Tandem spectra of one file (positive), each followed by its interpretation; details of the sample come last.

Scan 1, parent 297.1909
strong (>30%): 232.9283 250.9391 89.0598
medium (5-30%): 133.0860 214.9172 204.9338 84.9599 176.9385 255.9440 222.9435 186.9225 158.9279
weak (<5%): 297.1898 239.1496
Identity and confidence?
Likely formula C13H28O7 ([M+H]+, ion C13H29O7+). Much of the strong signal is not assigned to this ion. Retention time: 2.2 min.

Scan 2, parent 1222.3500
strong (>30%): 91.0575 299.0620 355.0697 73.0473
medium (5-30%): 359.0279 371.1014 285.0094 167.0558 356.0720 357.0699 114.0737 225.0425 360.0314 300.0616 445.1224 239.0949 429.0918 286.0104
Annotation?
Reads as siloxane background ion. Confidence 0.95. Retention time: 12.3 min.

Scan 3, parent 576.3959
strong (>30%): 89.0598 [C4H9O2+] 576.3966 [C26H58NO12+ precursor] 133.0861
medium (5-30%): 87.0443 [C4H7O2+] 177.1125 59.0497 [C3H7O+] 531.3400 [C24H51O12+ loss of C2H7N]
weak (<5%): 328.9189 107.0699 393.8500 91.9102 249.2357 135.9195 238.1060 129.8834 66.9219 52.9989
Identity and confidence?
Likely formula C26H54O12 ([M+NH4]+, ion C26H58NO12+). Confidence 0.83. Retention time: 3.8 min.
Candidates for C26H54O12 [M+NH4]+, with the chance of each: CCCCOCCOCCOCCOCCOCCOCCOCCOCCOCCOCCOCCO 20% | CC(C)(C)OCCOCCOCCOCCOCCOCCOCCOCCOCCOCCOCCO (in silico) 4% | other 76%

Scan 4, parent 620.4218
strong (>30%): 89.0598 [C4H9O2+] 133.0861 620.4209 [C28H62NO13+ precursor]
medium (5-30%): 177.1124 87.0440 [C4H7O2+] 118.9949
weak (<5%): 101.9203
Annotation?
Tentative composition C28H62NO13+. Confidence 0.51. Retention time: 3.9 min.

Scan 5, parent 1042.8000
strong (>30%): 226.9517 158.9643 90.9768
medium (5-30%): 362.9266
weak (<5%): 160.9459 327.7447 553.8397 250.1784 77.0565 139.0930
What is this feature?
Reads as salt cluster ion (C15H11O26F6Na14+). Confidence 0.90. Retention time: 12.0 min.

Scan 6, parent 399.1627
strong (>30%): 399.1629 [C17H28NaO9+ precursor]
medium (5-30%): 295.1150 213.0735 209.0787 299.1100
weak (<5%): 195.0627 [C8H12NaO4+] 127.0364 [C4H8NaO3+]
Which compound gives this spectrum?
Tentative composition C17H28NaO9+. Confidence 0.79. Retention time: 5.8 min.

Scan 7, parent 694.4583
strong (>30%): 89.0598 [C4H9O2+] 133.0860
medium (5-30%): 87.0442 [C4H7O2+] 59.0497 [C3H7O+] 694.4592 [C31H68NO15+ precursor] 177.1120 103.0756 [C5H11O2+] 147.1019 [C7H15O3+] 73.0287 [C3H5O2+] 131.0709 [C6H11O3+] 101.0603 [C5H9O2+]
weak (<5%): 191.1284
Best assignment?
Likely formula C31H64O15 ([M+NH4]+, ion C31H68NO15+). Likely class: Organooxygen compounds. Confidence 0.85. Retention time: 5.3 min.

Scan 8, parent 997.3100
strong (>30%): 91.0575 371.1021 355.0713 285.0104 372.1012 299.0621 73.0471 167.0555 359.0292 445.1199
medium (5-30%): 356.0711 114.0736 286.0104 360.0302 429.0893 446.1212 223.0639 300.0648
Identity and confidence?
Reads as siloxane background ion. Confidence 0.95. Retention time: 11.2 min.

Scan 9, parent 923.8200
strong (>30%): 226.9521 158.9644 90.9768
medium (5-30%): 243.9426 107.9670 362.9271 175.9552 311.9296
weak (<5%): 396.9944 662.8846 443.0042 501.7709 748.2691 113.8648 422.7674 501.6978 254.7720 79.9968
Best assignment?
Reads as salt cluster ion (C12H12NO27Na14+). Confidence 0.84. Retention time: 12.7 min.

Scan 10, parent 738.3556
strong (>30%): 69.0339 [C4H5O+] 89.0598 [C4H9O2+] 133.0859
medium (5-30%): 155.0705 [C8H11O3+] 87.0442 [C4H7O2+] 59.0497 [C3H7O+] 73.0289 [C3H5O2+] 177.1118 456.3377 578.8423 553.4792 721.1083 189.8479 159.1575 220.8006 84.0832
Which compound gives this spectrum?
Likely formula C33H52O17 ([M+NH4]+, ion C33H56NO17+). Likely class: Carboxylic acids and derivatives. Another ion of the same compound would help confirm this. Confidence 0.86. Retention time: 8.8 min.

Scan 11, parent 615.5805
strong (>30%): 615.5799 [C38H76N2NaO2+ precursor] 89.0598
medium (5-30%): 133.0860 606.9432 57.0705 [C4H9+] 71.0860 [C5H11+] 73.0287 [C3H5O2+] 87.0441 [C4H7O2+] 85.1013 [C6H13+] 177.1123
weak (<5%): 607.4450 73.0652 [C4H9O+] 80.0548 130.0868 117.0910 102.0677 124.0806 221.1371
What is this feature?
[M+Na]+ of C38H76N2O2; probably CCCCCCCCCCCCCCCCCC(=O)NCCNC(=O)CCCCCCCCCCCCCCCCC or a near isomer. Another ion of the same compound would help confirm this. Confidence 0.71. Retention time: 10.8 min.

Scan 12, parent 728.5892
strong (>30%): 89.0599 133.0860
medium (5-30%): 57.0704 [C4H9+] 728.5917 [C38H82NO11+ precursor] 71.0859 [C5H11+] 85.1013 [C6H13+] 177.1124 117.0910 [C6H13O2+] 87.0443 [C4H7O2+] 73.0652 [C4H9O+]
weak (<5%): 83.0859 91.9118 69.0703 111.1168 97.1013 341.3425
Annotation?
[M+NH4]+ of C38H78O11; a weak lead is CCCCCCCCCCCCCCCCCCOCCOCCOCCOCCOCCOCCOCCOCCOCCOCCO or something close to it. Confidence 0.70. Retention time: 10.9 min.
Candidates for C38H78O11 [M+NH4]+, with the chance of each: CCCCCCCCCCCCCCCCCCOCCOCCOCCOCCOCCOCCOCCOCCOCCOCCO 70% | other 30%

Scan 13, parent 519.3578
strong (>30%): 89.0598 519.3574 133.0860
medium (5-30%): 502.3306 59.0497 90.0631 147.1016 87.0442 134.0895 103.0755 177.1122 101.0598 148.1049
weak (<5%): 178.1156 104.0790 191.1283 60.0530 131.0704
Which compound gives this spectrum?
Likely formula C23H48O11 ([M+NH4]+, ion C23H52NO11+). Likely class: Organooxygen compounds. The selected precursor is its M+1 isotope peak. Confidence 0.90. Retention time: 3.9 min.

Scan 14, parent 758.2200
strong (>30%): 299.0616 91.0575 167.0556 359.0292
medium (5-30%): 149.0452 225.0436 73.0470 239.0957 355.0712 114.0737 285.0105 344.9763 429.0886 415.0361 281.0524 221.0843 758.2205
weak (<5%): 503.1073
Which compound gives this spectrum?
Reads as siloxane background ion. Confidence 0.95. Retention time: 10.8 min.

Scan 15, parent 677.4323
strong (>30%): 89.0598 [C4H9O2+] 133.0859
medium (5-30%): 87.0443 [C4H7O2+] 177.1126 59.0497 [C3H7O+]
weak (<5%): 101.0599 [C5H9O2+] 677.4320 [C31H65O15+ precursor] 395.0259 216.2500 221.1396 475.3352 176.8295 147.1017
Annotation?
Tentative composition C31H65O15+. Confidence 0.69. Retention time: 4.5 min.

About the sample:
The study covers: Phaeomoniella chlamydospora, Phaeoacremonium aleophilum, Eutypa lata
MS platform: Q Exactive
Material: fungal culture extract
Study: Fungal Siderophores
